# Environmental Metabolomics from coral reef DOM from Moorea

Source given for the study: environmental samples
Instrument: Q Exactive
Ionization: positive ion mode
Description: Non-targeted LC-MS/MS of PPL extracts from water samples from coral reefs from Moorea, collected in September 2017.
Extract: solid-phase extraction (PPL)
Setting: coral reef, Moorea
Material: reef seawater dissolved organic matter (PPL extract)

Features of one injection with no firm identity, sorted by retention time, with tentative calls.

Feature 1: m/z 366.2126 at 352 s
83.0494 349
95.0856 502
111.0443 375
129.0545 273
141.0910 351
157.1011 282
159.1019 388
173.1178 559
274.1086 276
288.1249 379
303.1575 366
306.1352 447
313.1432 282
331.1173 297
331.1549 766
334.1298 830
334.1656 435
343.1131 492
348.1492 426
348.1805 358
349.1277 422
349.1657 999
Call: Small ions: 173.1178 C9H17O3+, 159.1019 C8H15O3+, 157.1011 C12H13+, 141.0910 C8H13O2+, 129.0545 C6H9O3+, 111.0443 C6H7O2+, 95.0856 C7H11+, 83.0494 C5H7O+.

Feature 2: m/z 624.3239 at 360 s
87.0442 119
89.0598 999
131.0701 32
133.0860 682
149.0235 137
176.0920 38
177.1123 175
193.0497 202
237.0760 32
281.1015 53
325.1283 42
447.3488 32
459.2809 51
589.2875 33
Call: Small ions: 133.0860 C6H13O3+, 89.0598 C4H9O2+, 87.0442 C4H7O2+. Often a marker: 133.0860 (polyethylene glycol unit), 89.0598 (polyethylene glycol unit); isomers are possible.

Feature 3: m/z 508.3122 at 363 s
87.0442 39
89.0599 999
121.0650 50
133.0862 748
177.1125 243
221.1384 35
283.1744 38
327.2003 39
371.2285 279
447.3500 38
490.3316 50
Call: Small ions: 133.0862 C6H13O3+, 121.0650 C8H9O+, 89.0599 C4H9O2+. Often a marker: 133.0862 (polyethylene glycol unit), 89.0599 (polyethylene glycol unit); isomers are possible.

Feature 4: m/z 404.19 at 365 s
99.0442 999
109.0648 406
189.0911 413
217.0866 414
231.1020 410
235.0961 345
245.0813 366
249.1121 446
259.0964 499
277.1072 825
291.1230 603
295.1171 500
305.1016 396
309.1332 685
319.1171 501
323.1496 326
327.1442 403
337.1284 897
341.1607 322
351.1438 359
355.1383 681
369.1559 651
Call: Small ions: 109.0648 C7H9O+, 99.0442 C5H7O2+.

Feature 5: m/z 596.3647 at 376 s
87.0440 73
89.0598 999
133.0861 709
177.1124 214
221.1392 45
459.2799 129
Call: Small ions: 133.0861 C6H13O3+, 89.0598 C4H9O2+, 87.0440 C4H7O2+. Often a marker: 133.0861 (polyethylene glycol unit), 89.0598 (polyethylene glycol unit); isomers are possible.

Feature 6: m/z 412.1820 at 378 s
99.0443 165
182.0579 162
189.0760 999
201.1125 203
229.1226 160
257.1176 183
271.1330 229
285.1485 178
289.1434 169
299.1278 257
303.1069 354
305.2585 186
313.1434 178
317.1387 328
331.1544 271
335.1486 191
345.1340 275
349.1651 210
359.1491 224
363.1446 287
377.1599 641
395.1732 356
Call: Small ions: 99.0443 C5H7O2+.

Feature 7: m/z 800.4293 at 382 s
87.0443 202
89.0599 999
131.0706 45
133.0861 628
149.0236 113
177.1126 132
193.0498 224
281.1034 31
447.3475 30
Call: Small ions: 133.0861 C6H13O3+, 89.0599 C4H9O2+, 87.0443 C4H7O2+. Often a marker: 133.0861 (polyethylene glycol unit), 89.0599 (polyethylene glycol unit); isomers are possible.

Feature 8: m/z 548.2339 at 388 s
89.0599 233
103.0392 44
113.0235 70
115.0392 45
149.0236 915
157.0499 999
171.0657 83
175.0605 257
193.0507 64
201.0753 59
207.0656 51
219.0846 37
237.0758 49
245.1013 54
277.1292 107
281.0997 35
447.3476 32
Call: Small ions: 171.0657 C8H11O4+, 157.0499 C7H9O4+, 113.0235 C5H5O3+, 89.0599 C4H9O2+. Often a marker: 89.0599 (polyethylene glycol unit); isomers are possible.
